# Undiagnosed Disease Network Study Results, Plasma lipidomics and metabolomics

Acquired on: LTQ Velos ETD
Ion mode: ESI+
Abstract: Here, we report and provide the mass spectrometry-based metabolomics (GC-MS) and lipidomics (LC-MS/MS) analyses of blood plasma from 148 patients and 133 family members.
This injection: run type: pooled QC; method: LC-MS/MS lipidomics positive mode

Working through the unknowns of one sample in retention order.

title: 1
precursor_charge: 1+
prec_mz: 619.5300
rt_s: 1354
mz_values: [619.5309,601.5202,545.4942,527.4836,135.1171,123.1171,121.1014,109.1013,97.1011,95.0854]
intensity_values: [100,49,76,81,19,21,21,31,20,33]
ann: ["precursor","C39H69O4+ (H2O lost)","C36H65O3+ (C3H6O2 lost)","C36H63O2+ (C3H8O3 lost)","C10H15+","C9H15+","C9H13+","C8H13+","C7H13+","C7H11+"]
Interpretation: C39H71O5+; most likely C39H70O5 as [M+H]+. No structure assigned.

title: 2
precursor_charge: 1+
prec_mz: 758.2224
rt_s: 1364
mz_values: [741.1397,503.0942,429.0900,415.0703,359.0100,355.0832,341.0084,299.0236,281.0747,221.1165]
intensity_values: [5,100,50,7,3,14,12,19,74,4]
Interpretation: Reads as siloxane background ion. This scan alone may not settle the call.

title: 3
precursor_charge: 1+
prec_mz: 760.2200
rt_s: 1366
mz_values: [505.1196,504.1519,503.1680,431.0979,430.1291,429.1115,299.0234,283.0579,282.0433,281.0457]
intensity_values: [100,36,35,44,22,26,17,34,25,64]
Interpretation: Reads as siloxane background ion. This scan alone may not settle the call.

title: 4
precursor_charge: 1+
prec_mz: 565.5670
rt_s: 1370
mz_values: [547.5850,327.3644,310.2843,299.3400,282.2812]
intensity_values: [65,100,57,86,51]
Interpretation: The ion is C36H73N2O2+. This scan alone may not settle the call.

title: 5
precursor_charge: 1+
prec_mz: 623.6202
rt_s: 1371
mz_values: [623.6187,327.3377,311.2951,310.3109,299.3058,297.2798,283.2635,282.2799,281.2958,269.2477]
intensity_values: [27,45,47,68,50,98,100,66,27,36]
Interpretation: Reads as inorganic or metal-containing ion. This scan alone may not settle the call.

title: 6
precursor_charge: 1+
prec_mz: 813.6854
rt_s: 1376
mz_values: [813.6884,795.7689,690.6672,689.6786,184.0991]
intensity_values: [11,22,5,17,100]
ann: ["precursor",null,null,"C46H89O3+ (CH5N2O3P lost)","C12H12N2+•"]
Interpretation: C47H94N2O6P+; most likely C47H93N2O6P as [M+H]+. No structure assigned. This scan alone may not settle the call.

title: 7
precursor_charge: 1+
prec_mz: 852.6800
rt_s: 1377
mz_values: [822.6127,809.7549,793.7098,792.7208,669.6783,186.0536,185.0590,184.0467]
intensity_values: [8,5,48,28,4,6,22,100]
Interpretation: Tentative composition C50H95NO7P+. This scan alone may not settle the call.

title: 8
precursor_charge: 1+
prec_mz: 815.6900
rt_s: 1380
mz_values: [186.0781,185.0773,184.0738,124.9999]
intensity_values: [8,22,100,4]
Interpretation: Likely the lipid SM 42:2;O2 (C47H93N2O6P, [M+H]+). The selected precursor is its M+2 isotope peak.

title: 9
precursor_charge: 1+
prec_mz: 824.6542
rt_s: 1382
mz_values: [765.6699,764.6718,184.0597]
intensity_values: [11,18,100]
ann: [null,null,"C8H10NO4+"]
Interpretation: C48H91NO7P+; most likely C48H92NO8P as [M+H-H2O]+. No structure assigned. This scan alone may not settle the call.

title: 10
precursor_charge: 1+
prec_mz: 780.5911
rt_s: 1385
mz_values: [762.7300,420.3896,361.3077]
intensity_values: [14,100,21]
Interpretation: The ion is C45H83NO7P+. Likely class: Glycerophospholipids. This scan alone may not settle the call.

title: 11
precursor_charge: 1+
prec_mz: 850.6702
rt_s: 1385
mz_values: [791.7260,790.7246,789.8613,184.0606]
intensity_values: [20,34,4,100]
ann: [null,null,null,"C8H10NO4+"]
Interpretation: A weak lead: PC 42:3, C50H94NO8P, [M+H-H2O]+. This scan alone may not settle the call.

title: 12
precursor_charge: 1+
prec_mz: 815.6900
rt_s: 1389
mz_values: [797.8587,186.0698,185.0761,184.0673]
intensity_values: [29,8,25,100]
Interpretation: Tentative composition C47H94N2O6P+. The selected precursor is its M+2 isotope peak.

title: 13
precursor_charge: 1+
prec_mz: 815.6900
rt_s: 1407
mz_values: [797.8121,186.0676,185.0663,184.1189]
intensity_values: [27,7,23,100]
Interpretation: Tentative composition C47H94N2O6P+. The selected precursor is its M+2 isotope peak.

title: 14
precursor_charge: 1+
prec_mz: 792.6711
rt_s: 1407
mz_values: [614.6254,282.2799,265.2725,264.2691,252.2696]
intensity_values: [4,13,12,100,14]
ann: ["C42H80NO+ (C6H10O6 lost)","C18H36NO+",null,"C18H34N+","C17H34N+"]
Interpretation: Likely the lipid HexCer 42:2;O2 (C48H91NO8, [M+H-H2O]+).

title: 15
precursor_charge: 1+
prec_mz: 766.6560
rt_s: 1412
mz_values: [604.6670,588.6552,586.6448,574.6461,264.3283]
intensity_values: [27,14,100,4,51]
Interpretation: The ion is C46H88NO7+. This scan alone may not settle the call.

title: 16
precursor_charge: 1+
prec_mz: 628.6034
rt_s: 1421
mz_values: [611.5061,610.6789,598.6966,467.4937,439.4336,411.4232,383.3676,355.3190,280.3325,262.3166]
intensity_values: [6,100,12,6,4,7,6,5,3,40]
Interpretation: The ion is C42H78NO2+. This scan alone may not settle the call. Some main peaks are unassigned, so the spectrum may be mixed.

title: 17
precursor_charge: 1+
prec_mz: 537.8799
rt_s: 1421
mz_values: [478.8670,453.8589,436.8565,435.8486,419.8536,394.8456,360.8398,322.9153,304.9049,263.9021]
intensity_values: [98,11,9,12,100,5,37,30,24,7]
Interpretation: Reads as inorganic or metal-containing ion.

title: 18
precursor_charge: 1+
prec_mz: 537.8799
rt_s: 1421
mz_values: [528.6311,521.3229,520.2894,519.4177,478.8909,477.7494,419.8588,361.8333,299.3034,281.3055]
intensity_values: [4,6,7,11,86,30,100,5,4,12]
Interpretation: Reads as inorganic or metal-containing ion. This scan alone may not settle the call.

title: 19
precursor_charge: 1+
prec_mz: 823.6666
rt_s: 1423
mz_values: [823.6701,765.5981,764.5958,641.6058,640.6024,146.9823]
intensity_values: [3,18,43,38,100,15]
ann: ["precursor",null,"C43H84NNaO6P+ (C3H9N lost)",null,null,"C2H5NaO4P+"]
Interpretation: C46H93N2NaO6P+; most likely C46H93N2O6P as [M+Na]+. No structure assigned. Likely class: Sphingolipids.

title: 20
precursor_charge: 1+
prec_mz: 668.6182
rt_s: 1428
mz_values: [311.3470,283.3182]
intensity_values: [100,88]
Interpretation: The ion is C41H82NO5+. This scan alone may not settle the call. Some main peaks are unassigned, so the spectrum may be mixed.

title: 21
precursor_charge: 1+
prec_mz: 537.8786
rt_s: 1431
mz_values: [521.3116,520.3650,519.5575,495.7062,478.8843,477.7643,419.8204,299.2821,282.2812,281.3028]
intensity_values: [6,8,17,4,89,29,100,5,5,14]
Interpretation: Reads as inorganic or metal-containing ion. This scan alone may not settle the call.

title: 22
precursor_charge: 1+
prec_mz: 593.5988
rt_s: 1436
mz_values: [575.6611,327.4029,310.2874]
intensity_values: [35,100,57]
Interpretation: Tentative composition C38H77N2O2+. This scan alone may not settle the call. Some main peaks are unassigned, so the spectrum may be mixed.

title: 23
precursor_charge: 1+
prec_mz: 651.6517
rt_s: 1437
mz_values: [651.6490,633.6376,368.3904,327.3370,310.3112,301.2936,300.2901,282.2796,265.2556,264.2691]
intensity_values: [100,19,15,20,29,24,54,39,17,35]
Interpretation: Reads as inorganic or metal-containing ion. This scan alone may not settle the call.

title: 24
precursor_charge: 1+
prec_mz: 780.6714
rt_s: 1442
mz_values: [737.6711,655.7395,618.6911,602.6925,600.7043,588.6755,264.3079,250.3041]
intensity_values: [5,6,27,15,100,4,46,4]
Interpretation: The ion is C47H90NO7+. This scan alone may not settle the call. Some main peaks are unassigned, so the spectrum may be mixed.

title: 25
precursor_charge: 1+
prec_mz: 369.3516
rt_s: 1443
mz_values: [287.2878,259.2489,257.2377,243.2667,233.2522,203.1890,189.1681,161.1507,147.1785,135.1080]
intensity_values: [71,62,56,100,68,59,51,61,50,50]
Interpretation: Tentative composition C27H45+. This scan alone may not settle the call. Some main peaks are unassigned, so the spectrum may be mixed.

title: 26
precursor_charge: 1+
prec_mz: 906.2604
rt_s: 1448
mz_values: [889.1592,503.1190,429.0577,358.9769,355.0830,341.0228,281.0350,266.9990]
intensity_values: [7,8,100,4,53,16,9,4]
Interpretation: Reads as siloxane background ion. This scan alone may not settle the call.

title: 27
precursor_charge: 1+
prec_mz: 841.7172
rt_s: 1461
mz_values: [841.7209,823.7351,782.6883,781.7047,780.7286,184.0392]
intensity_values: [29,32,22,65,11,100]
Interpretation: Tentative composition C49H98N2O6P+. This scan alone may not settle the call.

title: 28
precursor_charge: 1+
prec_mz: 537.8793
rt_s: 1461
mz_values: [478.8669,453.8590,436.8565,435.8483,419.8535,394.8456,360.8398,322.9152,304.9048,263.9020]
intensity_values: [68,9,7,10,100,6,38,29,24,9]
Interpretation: Reads as inorganic or metal-containing ion.

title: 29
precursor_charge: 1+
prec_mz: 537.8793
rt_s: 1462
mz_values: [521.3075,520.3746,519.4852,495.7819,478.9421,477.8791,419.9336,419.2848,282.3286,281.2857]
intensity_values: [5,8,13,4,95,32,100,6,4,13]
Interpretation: Reads as inorganic or metal-containing ion.

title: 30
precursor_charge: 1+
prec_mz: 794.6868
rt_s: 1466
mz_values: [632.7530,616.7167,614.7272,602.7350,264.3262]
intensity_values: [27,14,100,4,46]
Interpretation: The ion is C48H92NO7+. This scan alone may not settle the call. Some main peaks are unassigned, so the spectrum may be mixed.

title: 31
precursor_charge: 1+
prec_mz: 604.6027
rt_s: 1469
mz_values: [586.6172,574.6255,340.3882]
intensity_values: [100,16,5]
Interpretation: The ion is C40H78NO2+. This scan alone may not settle the call. Some main peaks are unassigned, so the spectrum may be mixed.

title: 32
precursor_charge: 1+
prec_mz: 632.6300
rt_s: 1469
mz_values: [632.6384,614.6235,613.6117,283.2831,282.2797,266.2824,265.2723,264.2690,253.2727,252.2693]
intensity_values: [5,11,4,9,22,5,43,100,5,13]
ann: ["precursor","C42H80NO+ (H2O lost)",null,null,"C18H36NO+",null,null,"C18H34N+",null,"C17H34N+"]
Interpretation: Likely the lipid Cer 42:1;O2 (C42H83NO3, [M+H-H2O]+).

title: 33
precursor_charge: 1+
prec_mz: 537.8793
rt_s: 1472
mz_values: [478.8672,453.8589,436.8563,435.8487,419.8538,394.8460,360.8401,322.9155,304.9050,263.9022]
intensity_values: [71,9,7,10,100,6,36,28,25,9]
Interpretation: Reads as inorganic or metal-containing ion.

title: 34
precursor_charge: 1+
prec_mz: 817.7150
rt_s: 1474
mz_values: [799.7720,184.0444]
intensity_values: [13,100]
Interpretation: Likely the lipid SM 42:0;O2 (C47H97N2O6P, [M+H]+). This scan alone may not settle the call.
